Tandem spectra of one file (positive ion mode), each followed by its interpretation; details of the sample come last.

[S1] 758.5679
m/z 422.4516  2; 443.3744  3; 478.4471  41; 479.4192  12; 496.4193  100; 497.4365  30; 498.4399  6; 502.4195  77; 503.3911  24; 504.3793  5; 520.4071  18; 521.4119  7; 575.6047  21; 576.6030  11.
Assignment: Tentative composition C42H81NO8P+. A better scan would help confirm this. Eluted at 799 s.

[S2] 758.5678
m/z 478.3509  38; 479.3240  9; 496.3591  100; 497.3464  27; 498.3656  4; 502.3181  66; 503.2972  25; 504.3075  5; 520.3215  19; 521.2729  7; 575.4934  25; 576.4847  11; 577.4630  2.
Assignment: Tentative composition C42H81NO8P+. A better scan would help confirm this. (p = 0.67). Eluted at 800 s.
Peaks:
- 478.3509 C28H48NO5+
- 504.3075 C25H47NO7P+

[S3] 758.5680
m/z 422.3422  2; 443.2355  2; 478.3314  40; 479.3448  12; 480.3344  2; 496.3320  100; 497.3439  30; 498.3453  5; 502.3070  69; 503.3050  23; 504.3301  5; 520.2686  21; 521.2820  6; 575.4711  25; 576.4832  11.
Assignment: Tentative composition C42H81NO8P+. A better scan would help confirm this. (p = 0.66). Eluted at 800 s.
Peaks:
- 478.3314 C24H49NO6P+
- 575.4711 C36H63O5+

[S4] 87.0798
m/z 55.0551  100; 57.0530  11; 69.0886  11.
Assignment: Tentative composition C5H11O+. A better scan would help confirm this. (p = 0.83). Eluted at 801 s.
Possible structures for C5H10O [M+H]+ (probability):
- 0.18 2-methylbutanal, CCC(C)C=O
- 0.03 Methyl isopropyl ketone, CC(=O)C(C)C
- 0.79 none of these
Peaks:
- 55.0551 C4H7+ (loss of CH4O)

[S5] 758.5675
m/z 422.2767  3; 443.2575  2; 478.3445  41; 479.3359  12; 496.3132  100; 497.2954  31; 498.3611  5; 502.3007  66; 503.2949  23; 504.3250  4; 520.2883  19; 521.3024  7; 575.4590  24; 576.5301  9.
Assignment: Tentative composition C42H81NO8P+. A better scan would help confirm this. (p = 0.67). Eluted at 801 s.

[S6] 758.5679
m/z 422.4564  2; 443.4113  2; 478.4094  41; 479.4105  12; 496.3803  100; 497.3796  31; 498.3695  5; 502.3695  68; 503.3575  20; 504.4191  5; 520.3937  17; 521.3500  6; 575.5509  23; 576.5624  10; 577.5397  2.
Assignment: Tentative composition C42H81NO8P+. A better scan would help confirm this. Eluted at 802 s.

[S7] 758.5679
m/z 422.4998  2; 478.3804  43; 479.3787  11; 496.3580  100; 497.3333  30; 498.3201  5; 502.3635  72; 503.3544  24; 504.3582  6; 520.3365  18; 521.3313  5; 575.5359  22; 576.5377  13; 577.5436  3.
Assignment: Tentative composition C42H81NO8P+. A better scan would help confirm this. (p = 0.72). Eluted at 804 s.
Peaks:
- 496.3580 C28H51NO4P+
- 498.3201 C23H49NO8P+
- 502.3635 C27H53NO5P+
- 520.3365 C26H51NO7P+
- 576.5377 C37H70NO3+

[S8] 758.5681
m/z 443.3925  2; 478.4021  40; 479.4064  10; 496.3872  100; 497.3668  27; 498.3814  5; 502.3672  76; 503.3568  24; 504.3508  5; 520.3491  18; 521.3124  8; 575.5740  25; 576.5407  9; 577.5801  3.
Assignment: Tentative composition C42H81NO8P+. A better scan would help confirm this. (p = 0.84). Eluted at 806 s.
Peaks:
- 478.4021 C26H57NO4P+
- 502.3672 C27H53NO5P+
- 575.5740 C39H75O2+

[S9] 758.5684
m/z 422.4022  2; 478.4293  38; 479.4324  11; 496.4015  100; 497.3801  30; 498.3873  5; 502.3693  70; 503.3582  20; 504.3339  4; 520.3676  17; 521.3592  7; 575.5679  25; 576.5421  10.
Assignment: Tentative composition C42H81NO8P+. A better scan would help confirm this. (p = 0.76). Eluted at 807 s.
Peaks:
- 496.4015 C29H54NO5+
- 498.3873 C25H57NO6P+
- 521.3592 C27H54O7P+

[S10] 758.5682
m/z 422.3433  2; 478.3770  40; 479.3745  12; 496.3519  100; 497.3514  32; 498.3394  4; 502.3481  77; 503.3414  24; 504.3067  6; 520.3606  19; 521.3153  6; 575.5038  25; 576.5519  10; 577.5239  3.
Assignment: Tentative composition C42H81NO8P+. A better scan would help confirm this. (p = 0.65). Eluted at 808 s.
Peaks:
- 479.3745 C29H51O5+
- 502.3481 C23H53NO8P+
- 504.3067 C25H47NO7P+
- 575.5038 C37H67O4+

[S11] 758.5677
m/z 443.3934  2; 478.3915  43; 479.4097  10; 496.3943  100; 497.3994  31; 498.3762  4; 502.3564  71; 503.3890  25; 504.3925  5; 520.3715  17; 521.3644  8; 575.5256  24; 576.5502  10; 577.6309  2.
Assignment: Tentative composition C42H81NO8P+. (p = 0.62). Eluted at 809 s.
Peaks:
- 478.3915 C29H52NO4+
- 479.4097 C30H55O4+
- 496.3943 C29H55NO3P+
- 503.3890 C28H56O5P+
- 520.3715 C27H55NO6P+
- 521.3644 C27H54O7P+

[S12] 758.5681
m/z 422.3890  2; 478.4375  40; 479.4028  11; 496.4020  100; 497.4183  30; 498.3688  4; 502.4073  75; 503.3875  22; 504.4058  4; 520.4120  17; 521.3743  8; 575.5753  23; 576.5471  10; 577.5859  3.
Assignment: Tentative composition C42H81NO8P+. A better scan would help confirm this. (p = 0.75). Eluted at 810 s.
Peaks:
- 478.4375 C27H61NO3P+
- 496.4020 C29H54NO5+
- 497.4183 C30H57O5+
- 498.3688 C28H53NO4P+
- 503.3875 C28H56O5P+
- 504.4058 C31H54NO4+
- 520.4120 C28H59NO5P+
- 575.5753 C39H75O2+

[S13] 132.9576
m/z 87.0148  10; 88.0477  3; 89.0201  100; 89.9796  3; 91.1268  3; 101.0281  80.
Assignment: Reads as inorganic or metal-containing ion. A better scan would help confirm this. (p = 0.65). Eluted at 810 s.

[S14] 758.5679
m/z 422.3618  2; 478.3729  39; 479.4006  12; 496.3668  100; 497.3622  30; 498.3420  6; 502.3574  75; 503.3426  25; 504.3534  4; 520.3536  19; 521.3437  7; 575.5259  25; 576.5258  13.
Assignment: Tentative composition C42H81NO8P+. A better scan would help confirm this. (p = 0.61). Eluted at 811 s.
Peaks:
- 497.3622 C25H54O7P+

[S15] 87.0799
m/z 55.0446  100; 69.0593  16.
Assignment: Tentative composition C5H11O+. A better scan would help confirm this. Some main peaks are unassigned, so the spectrum may be mixed. Eluted at 811 s.

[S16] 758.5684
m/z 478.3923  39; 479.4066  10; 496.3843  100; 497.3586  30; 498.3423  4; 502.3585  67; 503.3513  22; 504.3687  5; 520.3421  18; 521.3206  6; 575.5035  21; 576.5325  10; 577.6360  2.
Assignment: Tentative composition C42H81NO8P+. A better scan would help confirm this. Eluted at 812 s.

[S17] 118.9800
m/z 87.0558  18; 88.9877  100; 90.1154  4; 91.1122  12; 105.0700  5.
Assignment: Reads as inorganic or metal-containing ion. A better scan would help confirm this. (p = 0.78). Eluted at 812 s.

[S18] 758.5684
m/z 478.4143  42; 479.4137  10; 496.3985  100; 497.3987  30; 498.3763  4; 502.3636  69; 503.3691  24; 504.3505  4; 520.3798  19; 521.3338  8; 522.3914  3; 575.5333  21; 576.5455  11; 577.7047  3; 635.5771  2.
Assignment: A weak lead: PC 34:2, C42H80NO8P, [M+H]+. A better scan would help confirm this. (p = 0.56). Eluted at 813 s.
Peaks:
- 479.4137 C30H55O4+
- 496.3985 C29H54NO5+
- 497.3987 C26H58O6P+
- 502.3636 C27H53NO5P+

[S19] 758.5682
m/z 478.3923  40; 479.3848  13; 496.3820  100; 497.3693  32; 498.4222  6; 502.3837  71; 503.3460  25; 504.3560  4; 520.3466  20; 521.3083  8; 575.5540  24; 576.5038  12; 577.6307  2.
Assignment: Tentative composition C42H81NO8P+. A better scan would help confirm this. Eluted at 814 s.

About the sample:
Organism or sample type: Homo sapiens
MS platform: LTQ Orbitrap Velos (Thermo Scientific)
This injection: material: maternal plasma
Dataset: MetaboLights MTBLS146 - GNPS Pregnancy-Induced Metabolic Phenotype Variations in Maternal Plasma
